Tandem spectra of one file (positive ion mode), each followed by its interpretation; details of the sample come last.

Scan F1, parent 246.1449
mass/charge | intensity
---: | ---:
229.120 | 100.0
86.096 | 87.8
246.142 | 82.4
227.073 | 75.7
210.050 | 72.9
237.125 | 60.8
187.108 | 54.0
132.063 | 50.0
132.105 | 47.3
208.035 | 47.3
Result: Composition C10H20N3O4+; not identified further. This scan alone may not settle the call. tR 53 s.

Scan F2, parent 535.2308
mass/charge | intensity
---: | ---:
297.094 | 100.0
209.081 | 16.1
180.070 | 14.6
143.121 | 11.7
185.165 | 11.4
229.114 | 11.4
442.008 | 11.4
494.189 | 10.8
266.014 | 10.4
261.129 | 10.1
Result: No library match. No confident formula. tR 114 s.

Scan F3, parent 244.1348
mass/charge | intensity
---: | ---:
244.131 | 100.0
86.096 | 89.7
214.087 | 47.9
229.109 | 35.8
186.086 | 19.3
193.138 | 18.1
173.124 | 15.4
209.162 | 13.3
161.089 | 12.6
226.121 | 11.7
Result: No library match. No confident formula. Low-mass fragments fit 86.096 C5H12N+. tR 135 s.

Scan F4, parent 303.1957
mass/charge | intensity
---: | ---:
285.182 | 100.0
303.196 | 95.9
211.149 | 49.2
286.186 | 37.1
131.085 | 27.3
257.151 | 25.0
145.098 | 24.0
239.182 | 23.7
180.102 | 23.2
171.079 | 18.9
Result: Composition C19H27O3+; not identified further. tR 199 s.

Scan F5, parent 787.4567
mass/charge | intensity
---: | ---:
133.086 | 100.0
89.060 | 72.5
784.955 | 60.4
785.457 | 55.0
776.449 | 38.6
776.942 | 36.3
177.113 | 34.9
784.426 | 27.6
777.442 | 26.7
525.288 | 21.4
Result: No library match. No confident formula. Low-mass fragments fit 89.060 C4H9O2+. tR 218 s.

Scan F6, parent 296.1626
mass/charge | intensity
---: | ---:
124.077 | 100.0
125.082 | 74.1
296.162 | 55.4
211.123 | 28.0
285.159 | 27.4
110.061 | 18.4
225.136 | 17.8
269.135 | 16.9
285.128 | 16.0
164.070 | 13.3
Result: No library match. No confident formula. Low-mass fragments fit 125.082 C5H9N4+. tR 230 s.

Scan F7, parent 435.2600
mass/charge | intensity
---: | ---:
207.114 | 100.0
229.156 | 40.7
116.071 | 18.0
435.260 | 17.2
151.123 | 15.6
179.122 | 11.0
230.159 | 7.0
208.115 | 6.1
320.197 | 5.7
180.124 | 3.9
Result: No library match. No confident formula. Low-mass fragments fit 151.123 C9H15N2+, 116.071 C5H10NO2+. tR 244 s.

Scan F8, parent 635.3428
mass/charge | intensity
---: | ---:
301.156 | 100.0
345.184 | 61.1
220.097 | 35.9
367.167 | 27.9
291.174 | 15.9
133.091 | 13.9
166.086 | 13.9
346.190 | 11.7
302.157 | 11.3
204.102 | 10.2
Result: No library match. No confident formula. tR 260 s.

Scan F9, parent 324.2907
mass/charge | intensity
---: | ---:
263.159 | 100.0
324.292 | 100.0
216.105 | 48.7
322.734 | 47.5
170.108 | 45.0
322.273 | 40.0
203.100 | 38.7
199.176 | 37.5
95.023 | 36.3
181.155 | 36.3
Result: Best ion formula, uncertain: C20H38NO2+. This scan alone may not settle the call. tR 321 s.

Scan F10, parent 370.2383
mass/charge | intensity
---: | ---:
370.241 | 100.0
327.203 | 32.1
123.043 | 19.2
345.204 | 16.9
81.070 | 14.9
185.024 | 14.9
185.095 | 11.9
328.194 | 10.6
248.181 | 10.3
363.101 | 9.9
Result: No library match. No confident formula. Low-mass fragments fit 81.070 C6H9+. tR 333 s.

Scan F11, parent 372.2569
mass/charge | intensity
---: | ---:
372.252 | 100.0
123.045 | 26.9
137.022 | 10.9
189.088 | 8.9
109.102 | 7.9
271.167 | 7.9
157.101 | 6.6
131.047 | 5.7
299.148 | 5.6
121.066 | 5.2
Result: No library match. No confident formula. Low-mass fragments fit 123.045 C7H7O2+. tR 341 s.

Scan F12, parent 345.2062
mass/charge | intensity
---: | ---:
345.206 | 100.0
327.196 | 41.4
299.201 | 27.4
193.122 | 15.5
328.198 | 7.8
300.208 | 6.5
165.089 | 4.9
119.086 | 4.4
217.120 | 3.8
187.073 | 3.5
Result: [M+H]+ of C21H28O4; best candidate, uncertain: 11-Nor-9-carboxy-.DELTA.9-THC, CCCCCc1cc(O)c2c(c1)OC(C)(C)C1CCC(C(=O)O)=CC21. Confidence 0.62. tR 361 s.
Ranked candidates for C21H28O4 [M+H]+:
62% 11-Nor-9-carboxy-.DELTA.9-THC, CCCCCc1cc(O)c2c(c1)OC(C)(C)C1CCC(C(=O)O)=CC21
14% C=C(C)C1CCC(C(=O)O)=CC1c1c(O)cc(CCCCC)cc1O
24% something else
Peaks:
119.086: C9H11+
193.122: C12H17O2+
299.201: C20H27O2+ (CH2O2 lost)
300.208: C20H28O2+•
327.196: C21H27O3+ (H2O lost)
345.206: precursor

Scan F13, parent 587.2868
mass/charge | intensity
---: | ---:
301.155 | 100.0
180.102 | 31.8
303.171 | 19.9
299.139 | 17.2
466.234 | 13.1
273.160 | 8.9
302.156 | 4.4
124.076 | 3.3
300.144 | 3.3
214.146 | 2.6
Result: Best ion formula, uncertain: C33H39N4O6+. This scan alone may not settle the call. Confidence 0.79. tR 366 s.
Peaks:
180.102: C10H14NO2+
273.160: C16H21N2O2+
299.139: C17H19N2O3+
301.155: C17H21N2O3+
303.171: C17H23N2O3+
466.234: C26H32N3O5+

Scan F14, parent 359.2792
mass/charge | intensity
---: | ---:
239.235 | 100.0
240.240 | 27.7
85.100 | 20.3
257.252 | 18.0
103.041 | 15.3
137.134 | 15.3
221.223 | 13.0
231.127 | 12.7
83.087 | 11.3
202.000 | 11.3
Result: Best ion formula, uncertain: C20H39O5+. tR 450 s.

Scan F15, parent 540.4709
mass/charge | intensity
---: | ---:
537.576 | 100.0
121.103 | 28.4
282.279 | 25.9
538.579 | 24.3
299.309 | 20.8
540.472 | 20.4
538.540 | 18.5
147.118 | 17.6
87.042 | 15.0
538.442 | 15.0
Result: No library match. No confident formula. tR 587 s.

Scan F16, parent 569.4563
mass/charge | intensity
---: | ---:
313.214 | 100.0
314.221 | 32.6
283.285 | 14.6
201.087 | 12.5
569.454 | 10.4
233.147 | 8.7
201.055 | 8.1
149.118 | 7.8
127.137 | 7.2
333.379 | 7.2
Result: Best ion formula, uncertain: C37H61O4+. tR 599 s.

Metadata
Organism or sample type: Homo sapiens
MS platform: maXis
Study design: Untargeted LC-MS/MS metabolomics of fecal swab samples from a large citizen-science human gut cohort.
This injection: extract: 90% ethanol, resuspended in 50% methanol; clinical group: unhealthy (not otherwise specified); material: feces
Study: AmericanGut3K dataset
